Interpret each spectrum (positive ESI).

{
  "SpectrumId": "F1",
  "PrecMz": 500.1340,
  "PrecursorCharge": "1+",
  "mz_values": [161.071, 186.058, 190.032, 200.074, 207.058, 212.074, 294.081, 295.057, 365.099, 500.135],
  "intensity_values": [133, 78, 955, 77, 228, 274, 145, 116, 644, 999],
  "assignment": ["C9H9N2O+", "C8H12NO2S+", "C10H8NOS+", "C9H14NO2S+", "C10H11N2OS+", "C10H14NO2S+", "C14H16NO4S+", "C13H15N2O2S2+", "C17H21N2O3S2+", "C21H30N3O5S3+ precursor"]
}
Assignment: C21H30N3O5S3+; most likely C21H29N3O5S3 as [M+H]+. No structure assigned. Estimated probability 0.75. Observed at 9.8 min.

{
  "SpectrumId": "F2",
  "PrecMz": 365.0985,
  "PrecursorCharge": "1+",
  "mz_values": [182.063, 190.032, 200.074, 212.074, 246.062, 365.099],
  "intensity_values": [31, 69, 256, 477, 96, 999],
  "assignment": ["C9H12NOS+", "C10H8NOS+", "C9H14NO2S+", "C10H14NO2S+", "C10H16NO2S2+", "C17H21N2O3S2+ precursor"]
}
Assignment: Ion formula probably C17H21N2O3S2+. Estimated probability 0.80. Observed at 10.7 min.

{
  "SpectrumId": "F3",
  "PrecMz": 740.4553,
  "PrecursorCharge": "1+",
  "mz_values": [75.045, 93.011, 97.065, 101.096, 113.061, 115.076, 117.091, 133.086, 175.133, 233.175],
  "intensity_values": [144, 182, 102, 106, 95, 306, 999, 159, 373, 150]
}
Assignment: By mass alone: 117.091 C6H13O2+, 115.076 C6H11O2+, 113.061 C6H9O2+, 101.096 C6H13O+, 97.065 C6H9O+, 75.045 C3H7O2+. Formula: undetermined. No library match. Observed at 9.6 min.

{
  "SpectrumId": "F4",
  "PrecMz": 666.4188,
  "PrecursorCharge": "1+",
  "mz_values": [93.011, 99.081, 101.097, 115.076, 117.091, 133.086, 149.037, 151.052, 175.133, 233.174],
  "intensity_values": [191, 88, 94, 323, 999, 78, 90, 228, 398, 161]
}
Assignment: By mass alone: 117.091 C6H13O2+, 115.076 C6H11O2+, 101.097 C6H13O+, 99.081 C6H11O+. Formula: undetermined. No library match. Observed at 10.3 min.

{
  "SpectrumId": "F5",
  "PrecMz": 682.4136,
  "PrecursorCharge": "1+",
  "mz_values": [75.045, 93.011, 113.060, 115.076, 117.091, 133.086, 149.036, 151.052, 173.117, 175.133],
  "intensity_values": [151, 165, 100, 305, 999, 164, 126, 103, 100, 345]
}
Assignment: By mass alone: 117.091 C6H13O2+, 115.076 C6H11O2+, 113.060 C6H9O2+, 75.045 C3H7O2+. Formula: undetermined. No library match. Observed at 9.2 min.

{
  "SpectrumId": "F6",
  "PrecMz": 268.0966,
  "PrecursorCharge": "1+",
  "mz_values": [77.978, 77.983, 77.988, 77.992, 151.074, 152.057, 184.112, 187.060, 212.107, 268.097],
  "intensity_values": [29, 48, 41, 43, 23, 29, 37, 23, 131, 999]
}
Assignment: Ion formula probably C16H14NO3+. Observed at 10.6 min.

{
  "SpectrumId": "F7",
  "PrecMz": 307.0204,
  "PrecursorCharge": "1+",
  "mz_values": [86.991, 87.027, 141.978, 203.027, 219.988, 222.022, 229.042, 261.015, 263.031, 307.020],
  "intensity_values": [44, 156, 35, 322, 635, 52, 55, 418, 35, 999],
  "assignment": ["C3H3OS+", "", "C5H4NS2+", "C10H7N2OS+", "C10H6NOS2+ (loss of C3H5NO2)", "C10H8NO3S+ (loss of C3H3NS)", "", "C12H9N2OS2+ (loss of CH2O2)", "C12H11N2OS2+ (loss of CO2)", "C13H11N2O3S2+ precursor"]
}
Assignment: [M+H]+ of C13H10N2O3S2; best candidate, uncertain: O=C(O)C1CSC(c2csc(-c3ccccc3O)n2)=N1. Class: Carboxylic acids and derivatives. Estimated probability 0.54. Observed at 9.7 min.
Chance of each structure for C13H10N2O3S2 [M+H]+: O=C(O)C1CSC(c2csc(-c3ccccc3O)n2)=N1, p=54%; C=COc1ccc2nc(C3=NC(C(=O)O)CS3)sc2c1, p=6%; O=C(O)C1CSC(C=Cc2nc3ccc(O)cc3s2)=N1, p=3%; something else, p=37%

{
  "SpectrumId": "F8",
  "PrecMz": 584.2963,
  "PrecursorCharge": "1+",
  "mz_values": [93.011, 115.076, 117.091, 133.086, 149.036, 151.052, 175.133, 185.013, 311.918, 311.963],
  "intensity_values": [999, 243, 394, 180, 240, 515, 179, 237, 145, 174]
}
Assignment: By mass alone: 117.091 C6H13O2+, 115.076 C6H11O2+. Formula: undetermined. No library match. Observed at 9.8 min.

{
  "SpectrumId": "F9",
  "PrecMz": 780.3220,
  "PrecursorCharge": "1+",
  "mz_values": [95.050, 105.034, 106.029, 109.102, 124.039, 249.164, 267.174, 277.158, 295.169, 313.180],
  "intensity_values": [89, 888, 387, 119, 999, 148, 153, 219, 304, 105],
  "assignment": ["C6H7O+", "C7H5O+", "C6H4NO+", "C8H13+", "C6H6NO2+", "C19H21+", "C19H23O+", "C20H21O+", "C20H23O2+", "C20H25O3+"]
}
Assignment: [M+H]+ of C41H49NO14; a weak lead is Jatrophane 5, C=C1C(OC(C)=O)C(O)C(OC(=O)c2cccnc2)C(C)(C)C=CC(C)C(OC(C)=O)C2(O)CC(C)(OC(C)=O)C(OC(=O)c3ccccc3)C2C1OC(C)=O or something close to it. Estimated probability 0.50. Observed at 11.9 min.
Chance of each structure for C41H49NO14 [M+H]+: Jatrophane 5, C=C1C(OC(C)=O)C(O)C(OC(=O)c2cccnc2)C(C)(C)C=CC(C)C(OC(C)=O)C2(O)CC(C)(OC(C)=O)C(OC(=O)c3ccccc3)C2C1OC(C)=O, p=32%; something else, p=68%

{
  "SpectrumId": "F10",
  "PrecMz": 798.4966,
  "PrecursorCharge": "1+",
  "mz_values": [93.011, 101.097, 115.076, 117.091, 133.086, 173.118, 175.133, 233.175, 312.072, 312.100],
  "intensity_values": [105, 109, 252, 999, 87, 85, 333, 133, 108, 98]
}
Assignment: By mass alone: 173.118 C9H17O3+, 117.091 C6H13O2+, 115.076 C6H11O2+, 101.097 C6H13O+. Formula: undetermined. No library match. Observed at 10.2 min.

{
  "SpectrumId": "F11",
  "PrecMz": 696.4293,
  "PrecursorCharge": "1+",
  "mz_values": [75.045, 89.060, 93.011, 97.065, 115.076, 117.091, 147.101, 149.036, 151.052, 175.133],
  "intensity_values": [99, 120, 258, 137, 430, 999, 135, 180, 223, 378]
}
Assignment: By mass alone: 117.091 C6H13O2+, 115.076 C6H11O2+, 97.065 C6H9O+, 89.060 C4H9O2+, 75.045 C3H7O2+. Formula: undetermined. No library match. Observed at 10.1 min.

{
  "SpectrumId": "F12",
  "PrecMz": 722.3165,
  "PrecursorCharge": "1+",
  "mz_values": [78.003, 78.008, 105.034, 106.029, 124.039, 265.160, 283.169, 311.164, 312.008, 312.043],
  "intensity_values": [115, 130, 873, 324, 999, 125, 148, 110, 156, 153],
  "assignment": ["", "", "C7H5O+", "C6H4NO+", "C6H6NO2+", "C19H21O+", "C19H23O2+", "C20H23O3+", "", ""]
}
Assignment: C39H48NO12+; most likely C39H47NO12 as [M+H]+. No structure assigned. Estimated probability 0.85. Observed at 11.9 min.

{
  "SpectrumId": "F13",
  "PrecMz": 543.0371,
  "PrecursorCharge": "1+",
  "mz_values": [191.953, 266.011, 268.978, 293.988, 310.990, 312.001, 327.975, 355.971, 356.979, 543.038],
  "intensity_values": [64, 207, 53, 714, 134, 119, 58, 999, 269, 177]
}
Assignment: Likely inorganic or metal-containing ion. Estimated probability 0.80. Observed at 10.2 min.

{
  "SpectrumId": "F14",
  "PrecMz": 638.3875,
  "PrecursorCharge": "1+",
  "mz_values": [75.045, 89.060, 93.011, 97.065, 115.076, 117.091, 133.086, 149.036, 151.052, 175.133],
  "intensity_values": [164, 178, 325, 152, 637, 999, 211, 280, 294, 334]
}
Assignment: By mass alone: 97.065 C6H9O+, 89.060 C4H9O2+, 75.045 C3H7O2+. Formula: undetermined. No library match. Observed at 9.5 min.

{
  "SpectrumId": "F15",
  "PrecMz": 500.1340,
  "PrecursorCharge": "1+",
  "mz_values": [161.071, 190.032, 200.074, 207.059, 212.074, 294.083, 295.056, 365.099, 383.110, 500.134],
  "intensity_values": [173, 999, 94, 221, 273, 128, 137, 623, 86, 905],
  "assignment": ["C9H9N2O+", "C10H8NOS+", "C9H14NO2S+", "C10H11N2OS+", "C10H14NO2S+", "C11H20NO4S2+", "", "C17H21N2O3S2+", "C17H23N2O4S2+", "C21H30N3O5S3+ precursor"]
}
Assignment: C21H30N3O5S3+; most likely C21H29N3O5S3 as [M+H]+. No structure assigned. Estimated probability 0.75. Observed at 10.4 min.

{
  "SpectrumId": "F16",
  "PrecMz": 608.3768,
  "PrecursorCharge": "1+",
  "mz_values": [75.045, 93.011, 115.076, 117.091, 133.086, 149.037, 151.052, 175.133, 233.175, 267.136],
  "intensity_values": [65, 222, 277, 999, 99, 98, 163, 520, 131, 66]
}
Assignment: By mass alone: 117.091 C6H13O2+, 115.076 C6H11O2+, 75.045 C3H7O2+. Ranked ion formulas (unconfirmed): C31H55NNaO9+, score 0.18. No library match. Observed at 9.6 min.

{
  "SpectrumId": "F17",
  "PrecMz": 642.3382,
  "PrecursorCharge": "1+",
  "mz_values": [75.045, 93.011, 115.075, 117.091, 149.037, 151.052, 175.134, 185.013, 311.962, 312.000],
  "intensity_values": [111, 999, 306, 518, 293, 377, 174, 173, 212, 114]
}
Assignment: By mass alone: 117.091 C6H13O2+, 75.045 C3H7O2+. Formula: undetermined. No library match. Observed at 10.4 min.

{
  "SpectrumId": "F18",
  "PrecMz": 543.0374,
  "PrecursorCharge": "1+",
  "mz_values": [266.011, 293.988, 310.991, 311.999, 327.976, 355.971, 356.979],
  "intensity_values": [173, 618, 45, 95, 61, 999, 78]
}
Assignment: Likely inorganic or metal-containing ion. Estimated probability 0.80. Observed at 9.6 min.

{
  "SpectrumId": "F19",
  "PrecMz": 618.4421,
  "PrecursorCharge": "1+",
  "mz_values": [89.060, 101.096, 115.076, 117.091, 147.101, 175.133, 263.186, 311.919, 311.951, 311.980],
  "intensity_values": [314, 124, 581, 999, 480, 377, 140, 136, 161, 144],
  "assignment": ["C4H9O2+", "C6H13O+", "C6H11O2+", "C6H13O2+", "C7H15O3+", "C9H19O3+", "C13H27O5+", "", "", ""]
}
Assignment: Ion formula probably C29H64NO12+. Estimated probability 0.58. Observed at 9.7 min.

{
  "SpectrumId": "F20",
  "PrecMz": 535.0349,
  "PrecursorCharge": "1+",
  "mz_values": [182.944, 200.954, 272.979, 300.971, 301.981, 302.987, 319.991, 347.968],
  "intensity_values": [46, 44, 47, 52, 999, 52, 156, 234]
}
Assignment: Likely inorganic or metal-containing ion. Estimated probability 0.80. Observed at 10.2 min.

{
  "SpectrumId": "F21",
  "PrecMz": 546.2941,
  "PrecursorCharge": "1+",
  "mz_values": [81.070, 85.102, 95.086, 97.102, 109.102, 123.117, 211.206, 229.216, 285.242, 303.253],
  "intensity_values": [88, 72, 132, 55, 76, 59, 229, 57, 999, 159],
  "assignment": ["C6H9+", "C6H13+", "C7H11+", "C7H13+", "C8H13+", "C9H15+", "C14H27O+", "C14H29O2+", "C17H33O3+", "C17H35O4+"]
}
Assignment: Tentatively the lipid SQMG 14:0 (C23H44O11S, [M+NH4]+). Estimated probability 0.67. Observed at 11.4 min.

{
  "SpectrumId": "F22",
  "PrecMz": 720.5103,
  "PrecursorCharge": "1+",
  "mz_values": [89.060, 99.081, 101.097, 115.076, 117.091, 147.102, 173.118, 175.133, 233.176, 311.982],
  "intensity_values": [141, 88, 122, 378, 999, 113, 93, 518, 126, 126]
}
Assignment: By mass alone: 173.118 C9H17O3+, 147.102 C7H15O3+, 117.091 C6H13O2+, 115.076 C6H11O2+, 101.097 C6H13O+, 99.081 C6H11O+, 89.060 C4H9O2+. Formula: undetermined. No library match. Observed at 9.9 min.

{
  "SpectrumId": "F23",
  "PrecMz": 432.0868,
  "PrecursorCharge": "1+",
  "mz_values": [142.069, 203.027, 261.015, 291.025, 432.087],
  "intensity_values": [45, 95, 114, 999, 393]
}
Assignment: Ranked ion formulas (unconfirmed): C19H18N3O7S+, score 0.44. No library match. Observed at 12.0 min.

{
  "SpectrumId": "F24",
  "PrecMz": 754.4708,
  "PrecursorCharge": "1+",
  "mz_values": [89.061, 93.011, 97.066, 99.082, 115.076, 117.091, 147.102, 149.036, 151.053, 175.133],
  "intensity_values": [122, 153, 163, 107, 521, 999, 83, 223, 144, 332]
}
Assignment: By mass alone: 147.102 C7H15O3+, 117.091 C6H13O2+, 115.076 C6H11O2+, 99.082 C6H11O+, 97.066 C6H9O+, 89.061 C4H9O2+. Formula: undetermined. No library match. Observed at 10.7 min.

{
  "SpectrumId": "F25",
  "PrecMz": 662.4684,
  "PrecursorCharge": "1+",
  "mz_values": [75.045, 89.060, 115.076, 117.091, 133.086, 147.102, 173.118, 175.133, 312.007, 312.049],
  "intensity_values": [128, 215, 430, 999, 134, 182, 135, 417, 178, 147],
  "assignment": ["C3H7O2+", "C4H9O2+", "C6H11O2+", "C6H13O2+", "C6H13O3+", "C7H15O3+", "C9H17O3+", "C9H19O3+", "", ""]
}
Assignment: C31H68NO13+; most likely C31H64O13 as [M+NH4]+. No structure assigned. Estimated probability 0.79. Observed at 9.3 min.

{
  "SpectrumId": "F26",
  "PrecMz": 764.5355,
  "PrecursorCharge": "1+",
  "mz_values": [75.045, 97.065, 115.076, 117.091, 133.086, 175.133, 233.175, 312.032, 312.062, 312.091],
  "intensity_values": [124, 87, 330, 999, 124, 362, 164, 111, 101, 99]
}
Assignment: By mass alone: 133.086 C6H13O3+, 117.091 C6H13O2+, 115.076 C6H11O2+, 97.065 C6H9O+, 75.045 C3H7O2+. Formula: undetermined. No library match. Observed at 9.5 min.

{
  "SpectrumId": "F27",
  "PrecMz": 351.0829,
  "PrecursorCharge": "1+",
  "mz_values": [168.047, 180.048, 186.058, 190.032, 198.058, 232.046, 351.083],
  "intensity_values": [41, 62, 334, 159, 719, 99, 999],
  "assignment": ["", "C9H10NOS+", "C8H12NO2S+", "C10H8NOS+", "C9H12NO2S+", "C9H14NO2S2+", "C16H19N2O3S2+ precursor"]
}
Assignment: C16H19N2O3S2+; most likely C16H18N2O3S2 as [M+H]+. No structure assigned. Estimated probability 0.76. Observed at 10.3 min.

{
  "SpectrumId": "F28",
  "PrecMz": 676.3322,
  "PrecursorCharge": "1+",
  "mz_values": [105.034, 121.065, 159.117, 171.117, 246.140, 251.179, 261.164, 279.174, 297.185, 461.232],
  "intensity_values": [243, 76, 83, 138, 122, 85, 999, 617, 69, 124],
  "assignment": ["C7H5O+", "C8H9O+", "C12H15+", "C13H15+", "C19H18+•", "C19H23+", "C20H21+", "C20H23O+", "C20H25O2+", ""]
}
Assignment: C35H50NO12+; most likely C35H46O12 as [M+NH4]+. No structure assigned. Estimated probability 0.88. Observed at 11.9 min.

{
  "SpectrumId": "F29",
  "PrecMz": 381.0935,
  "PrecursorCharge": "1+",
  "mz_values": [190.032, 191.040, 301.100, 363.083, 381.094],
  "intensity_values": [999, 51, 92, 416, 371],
  "assignment": ["C10H8NOS+", "", "", "C17H19N2O3S2+ (loss of H2O)", "C17H21N2O4S2+ precursor"]
}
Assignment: Ion formula probably C17H21N2O4S2+. Estimated probability 0.60. Observed at 9.5 min.

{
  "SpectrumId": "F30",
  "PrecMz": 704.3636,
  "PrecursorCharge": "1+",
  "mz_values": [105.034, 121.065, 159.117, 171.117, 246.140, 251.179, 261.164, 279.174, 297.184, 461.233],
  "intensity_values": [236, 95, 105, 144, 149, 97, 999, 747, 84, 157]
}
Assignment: By mass alone: 171.117 C13H15+, 159.117 C12H15+. Formula: undetermined. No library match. Observed at 11.9 min.

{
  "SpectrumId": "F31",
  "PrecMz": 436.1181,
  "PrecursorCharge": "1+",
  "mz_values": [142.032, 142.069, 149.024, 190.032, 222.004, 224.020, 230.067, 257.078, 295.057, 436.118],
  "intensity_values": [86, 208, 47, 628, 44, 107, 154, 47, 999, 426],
  "assignment": ["C6H8NOS+", "C7H12NS+", "", "C10H8NOS+", "C10H8NOS2+", "C10H10NOS2+", "C10H16NOS2+", "C11H17N2OS2+", "C13H15N2O2S2+", "C20H26N3O2S3+ precursor"]
}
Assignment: C20H26N3O2S3+; most likely C20H25N3O2S3 as [M+H]+. No structure assigned. Estimated probability 0.73. Observed at 11.7 min.
Chance of each structure for C20H25N3O2S3 [M+H]+: C=CC1(C)CSC(CC(O)C2CSC(C3CSC(c4ccccc4O)=N3)N2)=N1 (in silico), p=13%; C=C1CSC(C(C)(C)C(O)C2CSC(C3CSC(c4ccccc4O)=N3)N2)=N1 (in silico), p=5%; something else, p=82%

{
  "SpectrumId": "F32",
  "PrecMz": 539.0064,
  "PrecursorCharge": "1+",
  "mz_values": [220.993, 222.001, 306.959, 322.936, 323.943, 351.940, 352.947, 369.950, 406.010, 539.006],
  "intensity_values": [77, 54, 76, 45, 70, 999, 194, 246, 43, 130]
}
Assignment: Likely inorganic or metal-containing ion. Estimated probability 0.80. Observed at 10.6 min.

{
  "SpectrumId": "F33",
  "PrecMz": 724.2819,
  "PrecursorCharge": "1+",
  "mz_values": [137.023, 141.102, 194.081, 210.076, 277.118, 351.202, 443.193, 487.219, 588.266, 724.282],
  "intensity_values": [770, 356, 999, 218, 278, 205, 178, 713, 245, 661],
  "assignment": ["C7H5O3+", "C7H13N2O+", "C10H12NO3+", "C10H12NO4+", "", "", "", "", "", "C35H42N5O12+ precursor"]
}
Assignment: Ion formula probably C35H42N5O12+. Estimated probability 0.59. Observed at 9.4 min.

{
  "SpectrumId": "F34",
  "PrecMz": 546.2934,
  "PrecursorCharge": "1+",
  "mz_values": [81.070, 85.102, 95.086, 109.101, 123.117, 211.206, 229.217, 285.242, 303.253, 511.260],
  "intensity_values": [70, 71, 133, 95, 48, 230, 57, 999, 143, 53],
  "assignment": ["C6H9+", "C6H13+", "C7H11+", "C8H13+", "C9H15+", "C14H27O+", "C14H29O2+", "C17H33O3+", "C17H35O4+", "C23H43O10S+ (loss of H2O + NH3)"]
}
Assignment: Tentatively the lipid SQMG 14:0 (C23H44O11S, [M+NH4]+). Estimated probability 0.67. Observed at 10.7 min.

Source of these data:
Instrument: Q Exactive
Study design: Surface seawater dissolved organic matter extracts from the California Current Ecosystem were analysed by native electrospray mass spectrometry. Extracts were measured with and without addition of a metal mix to study metal-binding functional metabolomics.
Preparation in this study: Solid-phase extracted (PPL) seawater DOM; native spray infusion with or without metal mix (Fe) addition; Q Exactive.
Sample: run type: standard; method: native electrospray, Q Exactive
Data set: CCE 2017 Functional Metabolomics II (Native Spray - Metal Addition)
Tags: DOM, Native ESI, Functional Metabolomics
